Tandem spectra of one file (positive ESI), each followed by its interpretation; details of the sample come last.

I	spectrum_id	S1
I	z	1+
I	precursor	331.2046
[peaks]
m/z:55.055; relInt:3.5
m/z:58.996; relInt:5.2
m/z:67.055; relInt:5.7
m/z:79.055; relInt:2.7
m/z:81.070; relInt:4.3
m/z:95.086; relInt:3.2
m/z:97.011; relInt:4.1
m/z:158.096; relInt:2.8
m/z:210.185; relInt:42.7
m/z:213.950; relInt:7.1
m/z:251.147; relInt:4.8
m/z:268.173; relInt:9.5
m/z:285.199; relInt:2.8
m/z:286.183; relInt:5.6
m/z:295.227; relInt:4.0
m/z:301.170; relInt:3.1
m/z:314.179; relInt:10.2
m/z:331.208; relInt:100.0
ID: Neutral losses: NH3 to 314.179. Tentative formulas, best first: C16H31N2O3S+, score 0.90. Top candidate: [M+H]+ of C16H30N2O3S. If C16H31N2O3S+: fragment formulas: 314.179 C16H28NO3S+, 285.199 C15H29N2OS+, 268.173 C15H26NOS+, 251.147 C15H23OS+, 210.185 C13H24NO+, 158.096 C11H12N+, 97.011 C5H5S+, 95.086 C7H11+, 81.070 C6H9+, 79.055 C6H7+, 67.055 C5H7+, 58.996 C2H3S+, 55.055 C4H7+. RT 172 s.

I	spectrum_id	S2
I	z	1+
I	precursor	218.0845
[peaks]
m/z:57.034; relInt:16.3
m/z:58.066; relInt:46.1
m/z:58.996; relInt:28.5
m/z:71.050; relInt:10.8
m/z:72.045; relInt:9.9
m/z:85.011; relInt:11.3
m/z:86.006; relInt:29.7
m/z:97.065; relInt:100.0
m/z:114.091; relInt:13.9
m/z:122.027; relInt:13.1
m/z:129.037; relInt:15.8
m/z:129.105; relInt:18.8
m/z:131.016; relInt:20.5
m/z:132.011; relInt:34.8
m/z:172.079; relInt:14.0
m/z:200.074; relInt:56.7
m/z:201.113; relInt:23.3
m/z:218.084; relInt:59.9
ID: C9H16NO3S+; most likely C9H15NO3S as [M+H]+. No structure assigned. Likely class: Carboxylic acids and derivatives. RT 198 s.
Annotated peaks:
57.034: C3H5O+ (C6H11NO2S lost)
58.066: C3H8N+ (C6H8O3S lost)
58.996: C2H3S+ (C7H13NO3 lost)
71.050: C4H7O+ (C5H9NO2S lost)
72.045: C3H6NO+ (C6H10O2S lost)
85.011: C4H5S+ (C5H11NO3 lost)
86.006: C3H4NS+ (C6H12O3 lost)
97.065: C6H9O+ (C3H7NO2S lost)
114.091: C6H12NO+ (C3H4O2S lost)
122.027: C3H8NO2S+ (C6H8O lost)
129.037: C6H9OS+ (C3H7NO2 lost)
131.016: C5H7O2S+ (C4H9NO lost)
132.011: C4H6NO2S+ (C5H10O lost)
172.079: C8H14NOS+ (CH2O2 lost)
200.074: C9H14NO2S+ (H2O lost)
218.084: precursor

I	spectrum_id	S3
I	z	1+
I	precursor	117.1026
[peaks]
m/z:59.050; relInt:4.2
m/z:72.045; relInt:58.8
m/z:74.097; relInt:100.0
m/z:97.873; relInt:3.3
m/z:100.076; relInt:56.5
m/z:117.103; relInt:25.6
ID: [M+H]+ of C5H12N2O, probably 1,1-diethylurea, CCN(CC)C(N)=O. RT 200 s.
Possible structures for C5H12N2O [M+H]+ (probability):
1,1-diethylurea, CCN(CC)C(N)=O (0.75)
other (0.25)
Annotated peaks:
59.050: C3H7O+ (C2H6N2 lost)
72.045: C3H6NO+ (C2H7N lost)
74.097: C4H12N+ (HNCO lost)
100.076: C5H10NO+ (NH3 lost)
117.103: precursor

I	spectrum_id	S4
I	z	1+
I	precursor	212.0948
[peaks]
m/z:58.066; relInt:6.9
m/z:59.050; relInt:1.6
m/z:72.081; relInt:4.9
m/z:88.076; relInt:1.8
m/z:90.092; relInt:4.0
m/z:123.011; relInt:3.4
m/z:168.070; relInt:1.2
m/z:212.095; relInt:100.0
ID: The ion is C7H18NO4S+. RT 325 s.
Possible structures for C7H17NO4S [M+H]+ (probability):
C[N+](C)(CCO)CCCS(=O)(=O)[O-] (0.30)
other (0.70)
Annotated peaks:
58.066: C3H8N+ (C4H10O4S lost)
59.050: C3H7O+ (C4H11NO3S lost)
72.081: C4H10N+ (C3H8O4S lost)
88.076: C4H10NO+ (C3H8O3S lost)
90.092: C4H12NO+ (C3H6O3S lost)
123.011: C3H7O3S+ (C4H11NO lost)
168.070: C5H14NO3S+ (C2H4O lost)
212.095: precursor

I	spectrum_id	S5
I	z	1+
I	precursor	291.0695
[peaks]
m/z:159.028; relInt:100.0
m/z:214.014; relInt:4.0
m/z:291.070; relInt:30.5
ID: C10H12N4NaO5+; most likely C10H12N4O5 as [M+Na]+. No structure assigned. RT 438 s.
Possible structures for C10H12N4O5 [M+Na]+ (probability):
Inosine, O=c1nc[nH]c2c1ncn2C1OC(CO)C(O)C1O (0.44)
other (0.56)
Annotated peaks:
159.028: C5H4N4NaO+ (C5H8O4 lost)
291.070: precursor

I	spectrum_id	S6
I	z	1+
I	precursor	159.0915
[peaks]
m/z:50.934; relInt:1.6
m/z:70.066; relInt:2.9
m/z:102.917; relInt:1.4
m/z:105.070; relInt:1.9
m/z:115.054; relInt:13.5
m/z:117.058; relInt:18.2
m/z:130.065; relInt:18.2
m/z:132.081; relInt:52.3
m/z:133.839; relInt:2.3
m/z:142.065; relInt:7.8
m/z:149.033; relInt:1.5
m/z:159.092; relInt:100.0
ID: C10H11N2+; most likely C10H10N2 as [M+H]+. No structure assigned. RT 488 s.
Possible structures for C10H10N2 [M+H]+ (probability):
1,2,3,4-tetrahydropyrrolo[2,3-b]indole, c1ccc2c3c([nH]c2c1)NCC3 (0.15)
other (0.85)
Annotated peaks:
70.066: C4H8N+ (C6H3N lost)
115.054: C9H7+ (CH4N2 lost)
117.058: C8H7N+•
130.065: C9H8N+ (CH3N lost)
132.081: C9H10N+ (HCN lost)
142.065: C10H8N+ (NH3 lost)
159.092: precursor

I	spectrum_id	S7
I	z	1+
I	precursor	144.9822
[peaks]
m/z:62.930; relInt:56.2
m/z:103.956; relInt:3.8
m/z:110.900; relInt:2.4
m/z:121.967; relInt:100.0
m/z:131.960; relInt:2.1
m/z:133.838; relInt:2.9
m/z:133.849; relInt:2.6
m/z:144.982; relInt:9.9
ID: Likely inorganic or metal-containing ion. RT 490 s.

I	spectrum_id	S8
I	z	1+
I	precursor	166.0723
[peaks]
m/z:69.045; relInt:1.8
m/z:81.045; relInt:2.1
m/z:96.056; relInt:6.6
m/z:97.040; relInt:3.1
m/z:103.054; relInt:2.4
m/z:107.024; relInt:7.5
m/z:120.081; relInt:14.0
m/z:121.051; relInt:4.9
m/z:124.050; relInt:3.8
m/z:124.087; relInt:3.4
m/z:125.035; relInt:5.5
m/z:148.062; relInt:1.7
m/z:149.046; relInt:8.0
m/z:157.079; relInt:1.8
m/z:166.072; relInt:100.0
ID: Ion formula probably C6H8N5O+. The call may need more than this one scan. RT 532 s.
Annotated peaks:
69.045: C3H5N2+ (C3H3N3O lost)
81.045: C4H5N2+ (C2H3N3O lost)
96.056: C4H6N3+ (C2H2N2O lost)
97.040: C4H5N2O+ (C2H3N3 lost)
107.024: C5H3N2O+ (CH5N3 lost)
121.051: C5H5N4+ (CH3NO lost)
124.050: C5H6N3O+ (CH2N2 lost)
148.062: C6H6N5+ (H2O lost)
149.046: C6H5N4O+ (NH3 lost)
166.072: precursor

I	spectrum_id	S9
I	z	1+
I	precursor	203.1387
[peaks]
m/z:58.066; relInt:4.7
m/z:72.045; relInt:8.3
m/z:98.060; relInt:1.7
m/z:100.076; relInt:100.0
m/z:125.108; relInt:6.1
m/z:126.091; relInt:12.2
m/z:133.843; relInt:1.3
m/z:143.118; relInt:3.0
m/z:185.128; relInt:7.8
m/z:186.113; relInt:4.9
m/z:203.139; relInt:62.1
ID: [M+H]+ of C9H18N2O3; best candidate, uncertain: N-Acetylisoputreanine, CC(=O)NCCCNCCCC(=O)O. Likely class: Carboxylic acids and derivatives. RT 547 s.
Possible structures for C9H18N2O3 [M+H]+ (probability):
N-Acetylisoputreanine, CC(=O)NCCCNCCCC(=O)O (0.68)
other (0.32)
Annotated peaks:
58.066: C3H8N+ (C6H11NO3 lost)
72.045: C3H6NO+ (C6H13NO2 lost)
100.076: C5H10NO+ (C4H9NO2 lost)
125.108: C7H13N2+ (C2H6O3 lost)
126.091: C7H12NO+ (C2H7NO2 lost)
185.128: C9H17N2O2+ (H2O lost)
186.113: C9H16NO3+ (NH3 lost)
203.139: precursor

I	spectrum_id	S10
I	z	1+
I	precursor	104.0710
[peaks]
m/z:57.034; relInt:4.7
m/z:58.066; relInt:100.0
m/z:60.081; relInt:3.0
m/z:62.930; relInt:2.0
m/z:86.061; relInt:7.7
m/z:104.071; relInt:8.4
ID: [M+H]+ of C4H9NO2, probably 3-aminoisobutanoic acid, CC(CN)C(=O)O. RT 568 s.
Possible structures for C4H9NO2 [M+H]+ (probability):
3-aminoisobutanoic acid, CC(CN)C(=O)O (0.70)
other (0.30)
Annotated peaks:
57.034: C3H5O+ (CH5NO lost)
58.066: C3H8N+ (CH2O2 lost)
86.061: C4H8NO+ (H2O lost)
104.071: precursor

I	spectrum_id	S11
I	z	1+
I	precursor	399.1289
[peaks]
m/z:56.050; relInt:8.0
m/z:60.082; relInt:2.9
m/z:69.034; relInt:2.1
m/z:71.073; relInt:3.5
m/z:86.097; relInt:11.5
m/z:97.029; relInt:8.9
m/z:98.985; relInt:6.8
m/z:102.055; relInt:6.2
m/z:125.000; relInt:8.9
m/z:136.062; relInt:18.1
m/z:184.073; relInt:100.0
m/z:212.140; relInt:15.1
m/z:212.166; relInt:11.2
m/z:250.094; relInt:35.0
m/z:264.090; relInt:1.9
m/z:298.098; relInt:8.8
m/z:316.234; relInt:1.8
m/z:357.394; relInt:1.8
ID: By mass alone: 136.062 C5H6N5+, 102.055 C4H8NO2+, 97.029 C5H5O2+, 86.097 C5H12N+. RT 723 s.

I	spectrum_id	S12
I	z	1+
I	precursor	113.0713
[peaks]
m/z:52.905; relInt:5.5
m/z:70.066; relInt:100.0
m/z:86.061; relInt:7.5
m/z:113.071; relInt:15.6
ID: C5H9N2O+; most likely C5H8N2O as [M+H]+. No structure assigned. This scan alone may not settle the call. RT 739 s.
Annotated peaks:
70.066: C4H8N+ (HNCO lost)
86.061: C4H8NO+ (HCN lost)
113.071: precursor

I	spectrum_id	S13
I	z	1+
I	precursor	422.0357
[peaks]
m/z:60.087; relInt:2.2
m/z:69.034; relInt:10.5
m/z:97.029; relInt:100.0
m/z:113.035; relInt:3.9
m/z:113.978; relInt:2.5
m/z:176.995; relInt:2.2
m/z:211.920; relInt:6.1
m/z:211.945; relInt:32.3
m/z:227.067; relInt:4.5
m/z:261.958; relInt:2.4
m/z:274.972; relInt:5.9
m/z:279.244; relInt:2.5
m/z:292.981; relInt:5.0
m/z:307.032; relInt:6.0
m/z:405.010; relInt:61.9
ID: Neutral losses: NH3 to 405.010. By mass alone: 97.029 C5H5O2+, 69.034 C4H5O+. RT 805 s.

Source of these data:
Source: Mus musculus
Mass spectrometer: Thermo Q Exactive HF hybrid Orbitrap
Sample metadata: time: postnatal day 10; method: HILIC; SeQuant ZIC-pHILIC (150 x 2.1mm, 5um); material: Retina; strain: C57BL/6J; health: hyperglycemia-associated retinopathy (phase I ROP model); treatment: streptozotocin 50 mg/kg/day i.p. P1-P9; extract: 80% methanol
Title: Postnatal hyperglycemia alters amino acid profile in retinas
